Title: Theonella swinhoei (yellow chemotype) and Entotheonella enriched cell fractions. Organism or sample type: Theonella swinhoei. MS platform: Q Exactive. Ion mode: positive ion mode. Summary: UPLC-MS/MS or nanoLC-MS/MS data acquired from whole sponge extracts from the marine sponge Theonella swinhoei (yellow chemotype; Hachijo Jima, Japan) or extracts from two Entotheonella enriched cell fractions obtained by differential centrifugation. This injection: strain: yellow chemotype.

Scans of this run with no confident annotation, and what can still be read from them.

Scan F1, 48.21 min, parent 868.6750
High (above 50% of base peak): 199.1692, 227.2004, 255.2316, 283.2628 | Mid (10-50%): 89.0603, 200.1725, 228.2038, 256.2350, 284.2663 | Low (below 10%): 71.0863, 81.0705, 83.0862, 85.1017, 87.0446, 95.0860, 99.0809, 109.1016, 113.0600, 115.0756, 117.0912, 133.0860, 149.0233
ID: C46H94NO13+; most likely C46H90O13 as [M+NH4]+. No structure assigned. Class: Glycerolipids. A better scan would help confirm this. Confidence 0.81.
Chance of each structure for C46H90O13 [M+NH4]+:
- CCCCCCCCCCCCCC(=O)OCCOCCOCCOCCOCCOCCOCCOCCOCCOCCOC(=O)CCCCCCCCCCC (in silico): 0.18
- not listed: 0.82

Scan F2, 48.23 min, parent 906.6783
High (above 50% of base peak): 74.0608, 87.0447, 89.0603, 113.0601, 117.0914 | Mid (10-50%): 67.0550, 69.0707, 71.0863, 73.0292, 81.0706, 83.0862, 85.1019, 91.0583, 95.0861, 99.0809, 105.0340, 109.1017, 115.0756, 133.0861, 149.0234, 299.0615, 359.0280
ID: Fragments with one fitting formula: 89.0603 C4H9O2+, 87.0447 C4H7O2+, 85.1019 C6H13+, 81.0706 C6H9+, 74.0608 C3H8NO+, 73.0292 C3H5O2+, 71.0863 C5H11+, 69.0707 C5H9+. Often a marker: 89.0603 (polyethylene glycol unit); isomers are possible.

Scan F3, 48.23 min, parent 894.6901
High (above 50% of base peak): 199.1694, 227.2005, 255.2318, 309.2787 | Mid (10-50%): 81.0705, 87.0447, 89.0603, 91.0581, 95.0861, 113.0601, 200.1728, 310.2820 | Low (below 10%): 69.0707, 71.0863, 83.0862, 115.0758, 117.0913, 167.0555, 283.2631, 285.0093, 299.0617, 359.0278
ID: Fragments with one fitting formula: 89.0603 C4H9O2+, 87.0447 C4H7O2+, 83.0862 C6H11+, 81.0705 C6H9+, 71.0863 C5H11+, 69.0707 C5H9+. Often a marker: 89.0603 (polyethylene glycol unit); isomers are possible.

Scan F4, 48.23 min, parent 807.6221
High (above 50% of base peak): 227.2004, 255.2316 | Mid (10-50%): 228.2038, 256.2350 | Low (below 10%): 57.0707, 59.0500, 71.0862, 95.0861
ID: Tentative composition C44H87O12+. Another ion of the same compound would help confirm this. Confidence 0.88.

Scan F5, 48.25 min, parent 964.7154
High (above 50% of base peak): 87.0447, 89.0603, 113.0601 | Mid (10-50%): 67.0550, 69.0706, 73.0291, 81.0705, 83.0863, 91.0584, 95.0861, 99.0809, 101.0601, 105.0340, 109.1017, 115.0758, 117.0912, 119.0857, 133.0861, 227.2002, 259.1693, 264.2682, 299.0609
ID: Tentative composition C48H102NO17+. The call may need more than this one scan. Confidence 0.63.
Chance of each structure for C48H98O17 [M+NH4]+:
- CCCCCCCCCCOCC(C)OCC(C)OCC(C)OCC(C)OCC(C)OCC(C)OCCOCCOCCOCCOCCOCCOCCOCCOCCOCCO (in silico): 0.10
- not listed: 0.90

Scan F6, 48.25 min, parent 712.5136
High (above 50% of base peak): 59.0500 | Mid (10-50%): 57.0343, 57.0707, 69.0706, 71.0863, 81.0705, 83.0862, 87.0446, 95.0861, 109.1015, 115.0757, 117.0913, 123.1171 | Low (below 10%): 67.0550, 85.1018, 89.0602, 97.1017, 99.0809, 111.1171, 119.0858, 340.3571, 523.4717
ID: Fragments with one fitting formula: 87.0446 C4H7O2+, 83.0862 C6H11+, 81.0705 C6H9+, 71.0863 C5H11+, 69.0706 C5H9+, 59.0500 C3H7O+, 57.0707 C4H9+, 57.0343 C3H5O+. Formula candidates: C43H70NO7+ (score 0.14, explains 100%).

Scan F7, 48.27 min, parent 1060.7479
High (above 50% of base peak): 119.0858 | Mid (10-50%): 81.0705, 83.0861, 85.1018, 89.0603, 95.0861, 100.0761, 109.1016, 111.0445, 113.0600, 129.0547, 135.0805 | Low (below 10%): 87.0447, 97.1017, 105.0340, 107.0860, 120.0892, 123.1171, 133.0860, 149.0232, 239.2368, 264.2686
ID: Fragments with one fitting formula: 97.1017 C7H13+, 89.0603 C4H9O2+, 87.0447 C4H7O2+, 85.1018 C6H13+, 83.0861 C6H11+, 81.0705 C6H9+. Often a marker: 89.0603 (polyethylene glycol unit); isomers are possible.

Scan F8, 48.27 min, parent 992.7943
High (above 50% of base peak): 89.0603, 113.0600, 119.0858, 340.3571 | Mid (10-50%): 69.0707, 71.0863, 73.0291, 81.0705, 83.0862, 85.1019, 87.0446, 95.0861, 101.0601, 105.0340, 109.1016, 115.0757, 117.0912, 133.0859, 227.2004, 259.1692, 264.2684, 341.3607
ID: Fragments with one fitting formula: 89.0603 C4H9O2+, 87.0446 C4H7O2+, 85.1019 C6H13+, 83.0862 C6H11+, 81.0705 C6H9+, 73.0291 C3H5O2+, 71.0863 C5H11+, 69.0707 C5H9+. Often a marker: 89.0603 (polyethylene glycol unit); isomers are possible.

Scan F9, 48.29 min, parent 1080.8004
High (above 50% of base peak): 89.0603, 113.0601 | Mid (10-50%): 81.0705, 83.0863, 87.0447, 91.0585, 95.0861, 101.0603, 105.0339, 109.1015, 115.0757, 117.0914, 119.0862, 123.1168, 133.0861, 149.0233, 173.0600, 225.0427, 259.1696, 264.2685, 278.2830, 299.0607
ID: Fragments with one fitting formula: 89.0603 C4H9O2+, 87.0447 C4H7O2+, 83.0863 C6H11+, 81.0705 C6H9+. Often a marker: 89.0603 (polyethylene glycol unit); isomers are possible.

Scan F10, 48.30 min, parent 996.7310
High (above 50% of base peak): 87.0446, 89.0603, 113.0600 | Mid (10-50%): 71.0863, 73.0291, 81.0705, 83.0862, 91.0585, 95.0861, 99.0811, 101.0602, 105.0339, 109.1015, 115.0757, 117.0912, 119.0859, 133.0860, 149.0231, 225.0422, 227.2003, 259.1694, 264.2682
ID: Fragments with one fitting formula: 89.0603 C4H9O2+, 87.0446 C4H7O2+, 83.0862 C6H11+, 81.0705 C6H9+, 73.0291 C3H5O2+, 71.0863 C5H11+. Often a marker: 89.0603 (polyethylene glycol unit); isomers are possible.

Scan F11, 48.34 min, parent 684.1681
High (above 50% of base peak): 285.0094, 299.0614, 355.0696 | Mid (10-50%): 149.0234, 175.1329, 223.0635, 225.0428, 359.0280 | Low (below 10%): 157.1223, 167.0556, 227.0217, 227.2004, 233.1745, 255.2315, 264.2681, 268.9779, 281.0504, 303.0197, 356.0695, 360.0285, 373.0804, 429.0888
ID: Likely siloxane background ion. Confidence 0.95.

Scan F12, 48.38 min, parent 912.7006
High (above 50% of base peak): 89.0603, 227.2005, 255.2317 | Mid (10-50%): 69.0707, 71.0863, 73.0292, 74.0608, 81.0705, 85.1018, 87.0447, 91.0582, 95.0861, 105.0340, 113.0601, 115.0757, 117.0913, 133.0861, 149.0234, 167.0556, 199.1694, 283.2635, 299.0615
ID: Fragments with one fitting formula: 89.0603 C4H9O2+, 87.0447 C4H7O2+, 85.1018 C6H13+, 81.0705 C6H9+, 74.0608 C3H8NO+, 73.0292 C3H5O2+, 71.0863 C5H11+, 69.0707 C5H9+. Often a marker: 89.0603 (polyethylene glycol unit); isomers are possible.

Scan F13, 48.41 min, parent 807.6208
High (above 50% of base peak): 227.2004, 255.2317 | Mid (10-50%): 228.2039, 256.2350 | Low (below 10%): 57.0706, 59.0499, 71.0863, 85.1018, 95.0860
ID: Tentative composition C44H87O12+. Another ion of the same compound would help confirm this. Confidence 0.90.

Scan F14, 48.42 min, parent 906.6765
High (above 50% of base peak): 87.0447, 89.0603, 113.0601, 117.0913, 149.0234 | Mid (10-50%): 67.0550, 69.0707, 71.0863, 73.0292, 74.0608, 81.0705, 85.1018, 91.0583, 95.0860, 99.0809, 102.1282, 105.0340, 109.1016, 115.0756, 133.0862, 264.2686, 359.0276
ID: Fragments with one fitting formula: 89.0603 C4H9O2+, 87.0447 C4H7O2+, 85.1018 C6H13+, 81.0705 C6H9+, 74.0608 C3H8NO+, 73.0292 C3H5O2+, 71.0863 C5H11+, 69.0707 C5H9+. Often a marker: 89.0603 (polyethylene glycol unit); isomers are possible.

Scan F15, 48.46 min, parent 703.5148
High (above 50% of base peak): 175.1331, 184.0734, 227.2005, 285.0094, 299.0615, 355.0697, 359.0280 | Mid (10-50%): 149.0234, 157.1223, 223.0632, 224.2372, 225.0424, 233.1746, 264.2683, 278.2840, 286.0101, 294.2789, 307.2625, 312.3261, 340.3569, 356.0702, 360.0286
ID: Likely siloxane background ion. Confidence 0.95.

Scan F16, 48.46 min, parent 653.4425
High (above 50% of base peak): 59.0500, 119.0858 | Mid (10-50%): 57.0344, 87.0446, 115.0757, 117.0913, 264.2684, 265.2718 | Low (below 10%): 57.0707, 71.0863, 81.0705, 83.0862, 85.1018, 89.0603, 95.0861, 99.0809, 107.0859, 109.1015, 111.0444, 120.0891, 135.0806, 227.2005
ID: Fragments with one fitting formula: 89.0603 C4H9O2+, 87.0446 C4H7O2+, 85.1018 C6H13+, 81.0705 C6H9+, 71.0863 C5H11+, 59.0500 C3H7O+, 57.0707 C4H9+, 57.0344 C3H5O+.

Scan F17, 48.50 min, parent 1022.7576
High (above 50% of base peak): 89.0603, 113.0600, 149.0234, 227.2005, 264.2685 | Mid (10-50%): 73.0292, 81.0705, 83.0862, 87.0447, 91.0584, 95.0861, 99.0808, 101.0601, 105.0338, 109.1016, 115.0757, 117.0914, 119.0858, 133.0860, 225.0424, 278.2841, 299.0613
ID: Tentative composition C51H108NO18+. The call may need more than this one scan. Confidence 0.53.

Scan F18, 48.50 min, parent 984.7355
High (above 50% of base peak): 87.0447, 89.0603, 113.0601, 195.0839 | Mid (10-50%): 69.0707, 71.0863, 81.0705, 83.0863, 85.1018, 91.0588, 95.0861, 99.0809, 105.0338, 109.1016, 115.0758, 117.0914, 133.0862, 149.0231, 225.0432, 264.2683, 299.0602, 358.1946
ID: Fragments with one fitting formula: 89.0603 C4H9O2+, 87.0447 C4H7O2+, 85.1018 C6H13+, 83.0863 C6H11+, 81.0705 C6H9+, 71.0863 C5H11+, 69.0707 C5H9+. Often a marker: 89.0603 (polyethylene glycol unit); isomers are possible.

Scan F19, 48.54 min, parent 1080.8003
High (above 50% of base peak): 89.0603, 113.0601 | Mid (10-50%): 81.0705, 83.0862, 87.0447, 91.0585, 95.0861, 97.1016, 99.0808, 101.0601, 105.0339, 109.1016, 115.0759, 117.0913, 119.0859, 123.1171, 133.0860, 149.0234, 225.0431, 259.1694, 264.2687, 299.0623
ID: Fragments with one fitting formula: 97.1016 C7H13+, 89.0603 C4H9O2+, 87.0447 C4H7O2+, 83.0862 C6H11+, 81.0705 C6H9+. Often a marker: 89.0603 (polyethylene glycol unit); isomers are possible.

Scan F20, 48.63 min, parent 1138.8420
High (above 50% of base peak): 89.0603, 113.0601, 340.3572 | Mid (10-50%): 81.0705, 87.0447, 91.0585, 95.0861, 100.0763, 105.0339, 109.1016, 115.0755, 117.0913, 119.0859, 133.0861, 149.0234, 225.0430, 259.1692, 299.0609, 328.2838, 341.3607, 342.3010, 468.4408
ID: Tentative composition C57H120NO20+. The call may need more than this one scan. Confidence 0.62.

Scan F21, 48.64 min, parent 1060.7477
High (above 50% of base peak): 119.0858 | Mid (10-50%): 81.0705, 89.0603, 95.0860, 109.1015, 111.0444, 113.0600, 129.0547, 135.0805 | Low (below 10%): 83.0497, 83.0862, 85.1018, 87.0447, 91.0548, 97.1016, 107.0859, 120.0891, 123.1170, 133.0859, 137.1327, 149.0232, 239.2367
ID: Fragments with one fitting formula: 97.1016 C7H13+, 89.0603 C4H9O2+, 85.1018 C6H13+, 83.0862 C6H11+, 81.0705 C6H9+.

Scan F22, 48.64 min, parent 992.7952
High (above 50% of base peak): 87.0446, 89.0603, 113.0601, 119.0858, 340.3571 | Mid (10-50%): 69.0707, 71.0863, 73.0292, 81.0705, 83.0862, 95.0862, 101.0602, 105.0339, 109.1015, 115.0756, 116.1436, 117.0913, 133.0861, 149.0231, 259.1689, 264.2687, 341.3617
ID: Fragments with one fitting formula: 116.1436 C7H18N+, 89.0603 C4H9O2+, 87.0446 C4H7O2+, 83.0862 C6H11+, 81.0705 C6H9+, 73.0292 C3H5O2+, 71.0863 C5H11+, 69.0707 C5H9+. Often a marker: 89.0603 (polyethylene glycol unit); isomers are possible.
